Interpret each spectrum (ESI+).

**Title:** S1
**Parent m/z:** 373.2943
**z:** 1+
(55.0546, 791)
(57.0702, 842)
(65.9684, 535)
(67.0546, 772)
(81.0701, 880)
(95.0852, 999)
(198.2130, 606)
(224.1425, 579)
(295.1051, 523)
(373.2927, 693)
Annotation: Ion formula probably C21H41O5+. RT = 12.3 min CE 40.
Peak formulas, by exact mass: 373.2927 = C21H41O5+ (precursor) | 95.0852 = C7H11+ | 81.0701 = C6H9+ | 67.0546 = C5H7+ | 57.0702 = C4H9+ | 55.0546 = C4H7+

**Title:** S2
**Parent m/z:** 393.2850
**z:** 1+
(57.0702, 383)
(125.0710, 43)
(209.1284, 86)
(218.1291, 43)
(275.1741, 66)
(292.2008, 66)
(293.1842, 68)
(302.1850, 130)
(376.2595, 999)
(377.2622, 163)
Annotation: Tentatively CC(C)(C)C(=O)Nc1cc(NC(=O)C(C)(C)C)cc(NC(=O)C(C)(C)C)c1 (C21H33N3O3, [M+NH4]+). Likely class: Benzene and substituted derivatives. (p = 0.64). RT = 12.5 min CE 40.
Peak formulas, by exact mass: 376.2595 = C21H34N3O3+ loss of NH3 | 292.2008 = C16H26N3O2+ | 218.1291 = C12H16N3O+ | 209.1284 = C11H17N2O2+ | 125.0710 = C6H9N2O+ | 57.0702 = C4H9+
Possible structures for C21H33N3O3 [M+NH4]+ (probability): CC(C)(C)C(=O)Nc1cc(NC(=O)C(C)(C)C)cc(NC(=O)C(C)(C)C)c1 64% | N-[3,5-bis(2-methylbutanoylamino)phenyl]-2-methylbutanamide, CCC(C)C(=O)Nc1cc(NC(=O)C(C)CC)cc(NC(=O)C(C)CC)c1 5% | not listed 31%

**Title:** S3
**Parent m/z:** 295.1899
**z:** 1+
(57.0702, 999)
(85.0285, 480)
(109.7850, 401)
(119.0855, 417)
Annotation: C17H27O4+; most likely C17H26O4 as [M+H]+. No structure assigned. (p = 0.73). RT = 12.7 min CE 40.
Peak formulas, by exact mass: 119.0855 = C9H11+ | 85.0285 = C4H5O2+ | 57.0702 = C4H9+
Possible structures for C17H26O4 [M+H]+ (probability): Embelin, CCCCCCCCCCCC1=C(O)C(=O)C=C(O)C1=O 30% | not listed 70%

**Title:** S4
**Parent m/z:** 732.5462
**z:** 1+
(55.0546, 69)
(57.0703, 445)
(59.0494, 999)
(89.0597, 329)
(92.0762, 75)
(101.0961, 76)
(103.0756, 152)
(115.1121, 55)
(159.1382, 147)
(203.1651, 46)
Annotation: C36H78NO13+; most likely C36H74O13 as [M+NH4]+. No structure assigned. Likely class: Organooxygen compounds. (p = 0.89). RT = 12.5 min CE 40.
Peak formulas, by exact mass: 159.1382 = C9H19O2+ | 115.1121 = C7H15O+ | 103.0756 = C5H11O2+ | 101.0961 = C6H13O+ | 89.0597 = C4H9O2+ | 59.0494 = C3H7O+ | 57.0703 = C4H9+ | 55.0546 = C4H7+

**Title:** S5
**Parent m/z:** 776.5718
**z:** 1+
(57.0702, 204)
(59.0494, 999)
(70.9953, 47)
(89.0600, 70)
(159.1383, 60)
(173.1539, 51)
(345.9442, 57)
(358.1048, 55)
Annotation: C38H82NO14+; most likely C38H78O14 as [M+NH4]+. No structure assigned. A better scan would help confirm this. (p = 0.74). RT = 12.5 min CE 40.
Peak formulas, by exact mass: 173.1539 = C10H21O2+ | 159.1383 = C9H19O2+ | 89.0600 = C4H9O2+ | 59.0494 = C3H7O+ | 57.0702 = C4H9+

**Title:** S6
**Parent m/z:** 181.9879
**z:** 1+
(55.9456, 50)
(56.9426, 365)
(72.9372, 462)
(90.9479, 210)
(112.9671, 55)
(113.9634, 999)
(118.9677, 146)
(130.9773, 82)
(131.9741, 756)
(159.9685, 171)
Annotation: Likely inorganic or metal-containing ion. (p = 0.80). RT = 12.5 min CE 40.

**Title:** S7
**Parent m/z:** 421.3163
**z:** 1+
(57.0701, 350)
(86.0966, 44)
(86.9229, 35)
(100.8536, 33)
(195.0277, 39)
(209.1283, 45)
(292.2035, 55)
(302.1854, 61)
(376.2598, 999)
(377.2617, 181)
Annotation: Ion formula probably C23H41N4O3+. (p = 0.67). RT = 12.6 min CE 40.
Peak formulas, by exact mass: 376.2598 = C21H34N3O3+ loss of C2H7N | 209.1283 = C11H17N2O2+ | 86.0966 = C5H12N+ | 57.0701 = C4H9+

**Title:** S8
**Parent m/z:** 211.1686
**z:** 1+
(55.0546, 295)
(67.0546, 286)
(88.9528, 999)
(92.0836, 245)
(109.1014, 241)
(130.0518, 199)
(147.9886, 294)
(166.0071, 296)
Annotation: Ion formula C13H23O2+; adduct and structure open. A better scan would help confirm this. Much of the strong signal is not assigned to this ion. RT = 12.5 min CE 40.

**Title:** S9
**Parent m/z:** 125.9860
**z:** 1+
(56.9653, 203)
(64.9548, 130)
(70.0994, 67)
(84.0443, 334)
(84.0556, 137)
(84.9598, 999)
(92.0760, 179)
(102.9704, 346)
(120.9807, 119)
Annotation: Likely calcium adduct ion: CaC3H4NO2+. (p = 0.65). RT = 12.4 min CE 40.

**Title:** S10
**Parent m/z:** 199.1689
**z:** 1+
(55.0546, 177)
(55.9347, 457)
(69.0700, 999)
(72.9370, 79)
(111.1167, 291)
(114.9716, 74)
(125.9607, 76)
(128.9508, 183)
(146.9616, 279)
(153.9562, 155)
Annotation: C12H23O2+; most likely C12H22O2 as [M+H]+. No structure assigned. (p = 0.79). RT = 12.6 min CE 40.
Peak formulas, by exact mass: 111.1167 = C8H15+ loss of C4H8O2 | 69.0700 = C5H9+ | 55.0546 = C4H7+

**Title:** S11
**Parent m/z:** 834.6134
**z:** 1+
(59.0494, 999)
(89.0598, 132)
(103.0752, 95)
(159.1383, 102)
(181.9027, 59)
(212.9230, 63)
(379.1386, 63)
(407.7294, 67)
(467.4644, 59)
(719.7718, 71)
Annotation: No confident formula. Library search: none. RT = 12.6 min CE 40.

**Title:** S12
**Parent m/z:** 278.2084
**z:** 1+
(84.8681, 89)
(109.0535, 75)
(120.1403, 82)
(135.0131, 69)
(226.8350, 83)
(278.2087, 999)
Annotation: Ion formula C15H29NNaO2+; adduct and structure open. Another ion of the same compound would help confirm this. RT = 12.5 min CE 40.

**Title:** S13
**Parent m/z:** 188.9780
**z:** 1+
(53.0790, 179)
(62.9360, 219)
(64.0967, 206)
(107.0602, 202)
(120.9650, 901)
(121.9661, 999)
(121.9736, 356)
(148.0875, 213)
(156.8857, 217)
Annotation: Likely inorganic or metal-containing ion. (p = 0.80). RT = 12.8 min CE 40.

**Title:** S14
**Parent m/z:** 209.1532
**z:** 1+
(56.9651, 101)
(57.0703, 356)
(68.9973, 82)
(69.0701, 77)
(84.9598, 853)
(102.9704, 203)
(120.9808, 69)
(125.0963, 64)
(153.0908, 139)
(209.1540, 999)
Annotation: Ion formula probably C13H21O2+. A better scan would help confirm this. RT = 12.6 min CE 40.

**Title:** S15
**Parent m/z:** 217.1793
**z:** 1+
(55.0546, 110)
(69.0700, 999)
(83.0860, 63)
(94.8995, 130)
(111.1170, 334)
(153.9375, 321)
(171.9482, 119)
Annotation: C12H25O3+; most likely C12H24O3 as [M+H]+. No structure assigned. (p = 0.71). RT = 12.6 min CE 40.
Peak formulas, by exact mass: 111.1170 = C8H15+ | 83.0860 = C6H11+ | 69.0700 = C5H9+ | 55.0546 = C4H7+

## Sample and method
Sample origin: Canis lupus familiaris
Mass spectrometer: Thermo Q Exactive Orbitrap
Material: serum
Run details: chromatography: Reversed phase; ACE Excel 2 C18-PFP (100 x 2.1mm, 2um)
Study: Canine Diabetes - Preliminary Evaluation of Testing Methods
